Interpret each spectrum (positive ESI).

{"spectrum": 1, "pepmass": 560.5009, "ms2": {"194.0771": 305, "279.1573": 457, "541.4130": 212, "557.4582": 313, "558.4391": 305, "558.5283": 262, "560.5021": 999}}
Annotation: Ion formula C34H67NNaO3+; adduct and structure open. This ion alone may not settle the call. Retention time: 11.3 min.

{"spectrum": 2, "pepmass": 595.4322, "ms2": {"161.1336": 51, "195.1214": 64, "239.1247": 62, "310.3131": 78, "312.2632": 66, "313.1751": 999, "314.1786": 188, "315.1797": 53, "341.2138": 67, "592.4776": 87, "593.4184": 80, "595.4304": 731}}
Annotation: Tentative composition C36H60NaO5+. Retention time: 10.9 min.

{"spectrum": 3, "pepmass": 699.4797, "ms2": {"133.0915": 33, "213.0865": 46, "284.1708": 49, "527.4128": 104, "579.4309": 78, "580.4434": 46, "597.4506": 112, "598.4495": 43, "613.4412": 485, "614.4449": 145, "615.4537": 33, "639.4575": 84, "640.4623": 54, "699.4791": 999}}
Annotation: Losses from the precursor: C2H4O2 to 639.4575. Retention time: 11.2 min.

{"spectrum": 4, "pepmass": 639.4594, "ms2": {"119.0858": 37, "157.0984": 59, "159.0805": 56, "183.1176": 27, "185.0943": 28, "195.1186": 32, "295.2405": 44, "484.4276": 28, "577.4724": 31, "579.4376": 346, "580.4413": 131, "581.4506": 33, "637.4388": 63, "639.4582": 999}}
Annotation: Tentative composition C38H64NaO6+. Retention time: 11.4 min.

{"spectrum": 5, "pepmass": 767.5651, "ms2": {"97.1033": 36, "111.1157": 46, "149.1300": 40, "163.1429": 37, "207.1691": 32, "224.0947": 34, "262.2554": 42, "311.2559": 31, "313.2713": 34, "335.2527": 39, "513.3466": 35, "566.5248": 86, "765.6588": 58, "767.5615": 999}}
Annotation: By mass alone: 163.1429 C7H19N2O2+, 111.1157 C8H15+. Retention time: 11.0 min.

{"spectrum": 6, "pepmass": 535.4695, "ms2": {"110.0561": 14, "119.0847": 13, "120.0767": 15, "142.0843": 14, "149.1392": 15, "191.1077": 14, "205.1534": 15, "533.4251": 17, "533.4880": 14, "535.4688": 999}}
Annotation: Ion formula C32H64NaO4+; adduct and structure open. This ion alone may not settle the call. Retention time: 10.7 min.

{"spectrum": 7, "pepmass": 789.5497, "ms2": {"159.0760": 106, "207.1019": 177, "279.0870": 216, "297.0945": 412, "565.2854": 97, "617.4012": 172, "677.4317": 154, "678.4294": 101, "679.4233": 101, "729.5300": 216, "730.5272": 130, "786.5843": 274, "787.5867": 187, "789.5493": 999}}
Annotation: Losses from the precursor: C2H4O2 to 729.5300. By mass alone: 159.0760 C6H11N2O3+. Retention time: 11.4 min.

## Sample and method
Sample origin: Alcyonacea (coral)
Acquired on: maXis 4G
Preparation in this study: Extracts analysed on a maXis 4G Q-TOF mass spectrometer.
Method: maXis 4G, LC-MS/MS
Material: coral extract
Dataset: SIO coral
